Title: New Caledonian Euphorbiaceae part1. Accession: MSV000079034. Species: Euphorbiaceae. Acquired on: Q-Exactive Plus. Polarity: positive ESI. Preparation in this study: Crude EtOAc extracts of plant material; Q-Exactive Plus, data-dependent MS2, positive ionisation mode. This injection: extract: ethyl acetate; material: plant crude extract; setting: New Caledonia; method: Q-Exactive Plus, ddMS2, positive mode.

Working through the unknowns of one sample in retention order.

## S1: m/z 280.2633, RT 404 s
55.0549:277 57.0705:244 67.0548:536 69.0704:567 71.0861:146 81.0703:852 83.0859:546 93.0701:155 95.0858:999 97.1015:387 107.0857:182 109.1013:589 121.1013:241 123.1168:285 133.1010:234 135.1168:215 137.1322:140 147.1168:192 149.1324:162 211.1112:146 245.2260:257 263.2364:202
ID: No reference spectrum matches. No confident formula. By mass alone: 123.1168 C9H15+, 109.1013 C8H13+, 97.1015 C7H13+, 95.0858 C7H11+, 83.0859 C6H11+, 81.0703 C6H9+, 69.0704 C5H9+, 67.0548 C5H7+.

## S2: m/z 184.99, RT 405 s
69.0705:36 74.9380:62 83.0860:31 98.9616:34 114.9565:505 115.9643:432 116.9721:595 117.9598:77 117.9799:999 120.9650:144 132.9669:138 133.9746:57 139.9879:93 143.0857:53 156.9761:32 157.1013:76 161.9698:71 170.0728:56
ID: Likely inorganic or metal-containing ion.

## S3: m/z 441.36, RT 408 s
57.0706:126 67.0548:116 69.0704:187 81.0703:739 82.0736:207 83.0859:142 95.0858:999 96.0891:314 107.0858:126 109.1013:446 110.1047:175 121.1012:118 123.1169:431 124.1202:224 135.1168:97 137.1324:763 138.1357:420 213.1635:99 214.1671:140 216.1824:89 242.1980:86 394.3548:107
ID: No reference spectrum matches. No confident formula. By mass alone: 137.1324 C10H17+, 123.1169 C9H15+, 109.1013 C8H13+, 107.0858 C8H11+, 95.0858 C7H11+, 83.0859 C6H11+, 81.0703 C6H9+, 69.0704 C5H9+.

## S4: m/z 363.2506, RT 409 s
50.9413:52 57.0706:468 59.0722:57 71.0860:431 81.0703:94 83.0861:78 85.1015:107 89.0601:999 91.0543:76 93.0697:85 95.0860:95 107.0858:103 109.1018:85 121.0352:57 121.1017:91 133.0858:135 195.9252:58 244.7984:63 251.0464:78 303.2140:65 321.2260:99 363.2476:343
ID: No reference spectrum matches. No confident formula. By mass alone: 133.0858 C6H13O3+, 121.1017 C9H13+, 107.0858 C8H11+, 95.0860 C7H11+, 89.0601 C4H9O2+, 85.1015 C6H13+, 81.0703 C6H9+, 71.0860 C5H11+. Often a marker: 89.0601 (polyethylene glycol unit); isomers are possible.

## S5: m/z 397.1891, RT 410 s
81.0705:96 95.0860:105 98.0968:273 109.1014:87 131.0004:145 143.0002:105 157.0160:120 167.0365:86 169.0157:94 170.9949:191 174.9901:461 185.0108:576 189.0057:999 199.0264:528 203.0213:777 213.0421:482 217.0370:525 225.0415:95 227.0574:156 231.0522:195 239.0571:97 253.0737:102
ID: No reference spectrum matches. No confident formula. By mass alone: 109.1014 C8H13+, 98.0968 C6H12N+, 95.0860 C7H11+, 81.0705 C6H9+.

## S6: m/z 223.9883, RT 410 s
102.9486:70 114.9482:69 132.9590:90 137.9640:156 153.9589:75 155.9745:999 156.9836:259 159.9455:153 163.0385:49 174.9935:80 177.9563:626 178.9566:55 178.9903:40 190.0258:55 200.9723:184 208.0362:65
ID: Likely inorganic or metal-containing ion.

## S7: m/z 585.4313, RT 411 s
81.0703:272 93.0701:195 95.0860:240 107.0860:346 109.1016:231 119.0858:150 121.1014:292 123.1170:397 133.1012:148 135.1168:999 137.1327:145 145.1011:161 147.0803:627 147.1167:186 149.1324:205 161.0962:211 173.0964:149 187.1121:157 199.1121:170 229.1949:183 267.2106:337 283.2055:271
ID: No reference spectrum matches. No confident formula. By mass alone: 149.1324 C11H17+, 135.1168 C10H15+, 123.1170 C9H15+, 121.1014 C9H13+, 109.1016 C8H13+, 107.0860 C8H11+, 95.0860 C7H11+, 81.0703 C6H9+.

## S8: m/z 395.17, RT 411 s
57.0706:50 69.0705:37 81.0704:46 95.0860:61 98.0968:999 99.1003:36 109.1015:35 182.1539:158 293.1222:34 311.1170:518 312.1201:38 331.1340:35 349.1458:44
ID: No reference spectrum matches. No confident formula. By mass alone: 98.0968 C6H12N+, 95.0860 C7H11+.

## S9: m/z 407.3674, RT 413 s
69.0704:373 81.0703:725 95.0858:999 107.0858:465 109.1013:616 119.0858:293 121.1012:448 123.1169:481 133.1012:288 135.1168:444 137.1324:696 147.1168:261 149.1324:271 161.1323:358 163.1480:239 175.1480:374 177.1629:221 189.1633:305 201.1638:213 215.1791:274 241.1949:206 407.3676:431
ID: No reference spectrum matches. No confident formula. By mass alone: 137.1324 C10H17+, 135.1168 C10H15+, 123.1169 C9H15+, 121.1012 C9H13+, 109.1013 C8H13+, 107.0858 C8H11+, 95.0858 C7H11+, 81.0703 C6H9+.

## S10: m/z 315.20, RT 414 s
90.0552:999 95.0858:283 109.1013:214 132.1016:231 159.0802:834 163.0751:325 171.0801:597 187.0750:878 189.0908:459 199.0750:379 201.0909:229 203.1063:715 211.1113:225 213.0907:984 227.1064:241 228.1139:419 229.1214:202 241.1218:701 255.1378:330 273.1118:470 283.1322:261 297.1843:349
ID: Reads as calcium adduct ion (CaC16H34NCl+).

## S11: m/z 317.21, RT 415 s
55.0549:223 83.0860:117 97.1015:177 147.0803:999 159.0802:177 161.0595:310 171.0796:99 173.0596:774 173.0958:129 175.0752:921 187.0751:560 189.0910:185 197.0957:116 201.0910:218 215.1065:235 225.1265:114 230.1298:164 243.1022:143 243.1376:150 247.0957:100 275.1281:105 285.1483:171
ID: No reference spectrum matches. No confident formula. By mass alone: 97.1015 C7H13+, 83.0860 C6H11+.

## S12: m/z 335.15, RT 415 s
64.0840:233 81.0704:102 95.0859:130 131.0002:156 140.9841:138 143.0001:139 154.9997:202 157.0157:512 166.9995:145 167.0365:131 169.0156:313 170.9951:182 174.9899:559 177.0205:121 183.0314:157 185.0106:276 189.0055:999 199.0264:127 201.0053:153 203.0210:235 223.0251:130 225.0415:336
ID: Reads as nickel adduct ion (NiC16H27N3O+).

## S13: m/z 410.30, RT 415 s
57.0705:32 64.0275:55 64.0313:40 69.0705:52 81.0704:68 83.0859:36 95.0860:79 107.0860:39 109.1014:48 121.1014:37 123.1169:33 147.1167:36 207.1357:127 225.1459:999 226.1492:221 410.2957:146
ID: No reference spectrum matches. No confident formula. By mass alone: 95.0860 C7H11+, 81.0704 C6H9+, 69.0705 C5H9+.

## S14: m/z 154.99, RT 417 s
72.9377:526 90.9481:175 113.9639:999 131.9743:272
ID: Likely inorganic or metal-containing ion.

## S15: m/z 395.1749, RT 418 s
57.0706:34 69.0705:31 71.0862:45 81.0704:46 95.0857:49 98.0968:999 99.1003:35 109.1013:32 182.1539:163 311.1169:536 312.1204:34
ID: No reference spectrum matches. No confident formula. By mass alone: 98.0968 C6H12N+.

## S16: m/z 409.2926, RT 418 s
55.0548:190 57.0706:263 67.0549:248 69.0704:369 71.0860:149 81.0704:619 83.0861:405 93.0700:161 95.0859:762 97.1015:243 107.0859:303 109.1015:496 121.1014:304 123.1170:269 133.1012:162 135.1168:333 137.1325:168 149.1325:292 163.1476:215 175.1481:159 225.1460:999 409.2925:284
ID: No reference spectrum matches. No confident formula. By mass alone: 135.1168 C10H15+, 121.1014 C9H13+, 109.1015 C8H13+, 107.0859 C8H11+, 95.0859 C7H11+, 83.0861 C6H11+, 81.0704 C6H9+, 69.0704 C5H9+.

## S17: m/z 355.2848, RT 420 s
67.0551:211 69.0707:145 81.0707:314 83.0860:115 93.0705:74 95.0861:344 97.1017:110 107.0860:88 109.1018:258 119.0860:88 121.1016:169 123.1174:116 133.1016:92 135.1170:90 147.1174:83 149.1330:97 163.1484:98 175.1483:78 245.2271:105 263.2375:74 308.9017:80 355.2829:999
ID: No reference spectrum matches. No confident formula. By mass alone: 163.1484 C12H19+, 149.1330 C11H17+, 123.1174 C9H15+, 121.1016 C9H13+, 109.1018 C8H13+, 97.1017 C7H13+, 95.0861 C7H11+, 83.0860 C6H11+.

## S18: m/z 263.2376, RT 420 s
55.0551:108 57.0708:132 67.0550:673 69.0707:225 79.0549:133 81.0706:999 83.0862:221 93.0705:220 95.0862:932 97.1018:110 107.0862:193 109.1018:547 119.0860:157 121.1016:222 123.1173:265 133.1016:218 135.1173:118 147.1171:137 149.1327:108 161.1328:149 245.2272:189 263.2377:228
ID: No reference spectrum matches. No confident formula. By mass alone: 161.1328 C12H17+, 133.1016 C10H13+, 123.1173 C9H15+, 121.1016 C9H13+, 119.0860 C9H11+, 109.1018 C8H13+, 95.0862 C7H11+, 93.0705 C7H9+.

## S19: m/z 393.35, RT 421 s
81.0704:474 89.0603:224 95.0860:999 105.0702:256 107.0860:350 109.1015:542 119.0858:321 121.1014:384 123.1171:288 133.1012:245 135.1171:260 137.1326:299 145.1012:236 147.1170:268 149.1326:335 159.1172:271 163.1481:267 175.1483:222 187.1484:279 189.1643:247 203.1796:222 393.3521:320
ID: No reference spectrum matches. No confident formula. By mass alone: 149.1326 C11H17+, 137.1326 C10H17+, 121.1014 C9H13+, 119.0858 C9H11+, 109.1015 C8H13+, 107.0860 C8H11+, 95.0860 C7H11+, 81.0704 C6H9+.

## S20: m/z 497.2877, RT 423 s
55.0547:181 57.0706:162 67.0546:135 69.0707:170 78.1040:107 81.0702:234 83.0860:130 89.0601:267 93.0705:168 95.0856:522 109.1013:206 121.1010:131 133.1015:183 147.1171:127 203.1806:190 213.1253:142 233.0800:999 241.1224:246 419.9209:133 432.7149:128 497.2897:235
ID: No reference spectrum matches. No confident formula. By mass alone: 133.1015 C10H13+, 109.1013 C8H13+, 95.0856 C7H11+, 93.0705 C7H9+, 89.0601 C4H9O2+, 81.0702 C6H9+, 67.0546 C5H7+, 55.0547 C4H7+. Often a marker: 89.0601 (polyethylene glycol unit); isomers are possible.

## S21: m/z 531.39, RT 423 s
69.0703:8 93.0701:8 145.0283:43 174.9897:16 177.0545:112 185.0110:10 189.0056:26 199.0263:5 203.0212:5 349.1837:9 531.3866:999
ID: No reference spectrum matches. No confident formula. By mass alone: 93.0701 C7H9+, 69.0703 C5H9+.

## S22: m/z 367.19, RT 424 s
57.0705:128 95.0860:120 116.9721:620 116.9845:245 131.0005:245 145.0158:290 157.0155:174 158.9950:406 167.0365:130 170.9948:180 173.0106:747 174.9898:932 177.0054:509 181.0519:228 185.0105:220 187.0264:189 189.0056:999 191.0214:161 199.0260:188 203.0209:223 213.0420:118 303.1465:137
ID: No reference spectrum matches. No confident formula. By mass alone: 95.0860 C7H11+.
